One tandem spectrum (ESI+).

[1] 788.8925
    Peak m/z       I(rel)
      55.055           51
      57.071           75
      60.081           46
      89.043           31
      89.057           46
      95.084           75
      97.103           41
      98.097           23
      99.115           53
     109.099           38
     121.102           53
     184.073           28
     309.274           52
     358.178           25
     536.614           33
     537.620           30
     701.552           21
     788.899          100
Small ions: 98.097 C6H12N+, 60.081 C3H10N+, 57.071 C4H9+, 55.055 C4H7+. No formula scored well. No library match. Retention 815 s.

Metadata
Organism: Tunicata
MS platform: 6545 Q-TOF LC/MS
Study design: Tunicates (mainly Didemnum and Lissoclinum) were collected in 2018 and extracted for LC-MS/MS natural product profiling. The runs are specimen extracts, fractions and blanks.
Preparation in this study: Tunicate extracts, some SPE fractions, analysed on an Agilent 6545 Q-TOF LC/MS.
Method: Agilent 6545 Q-TOF LC/MS
Material: tunicate
Data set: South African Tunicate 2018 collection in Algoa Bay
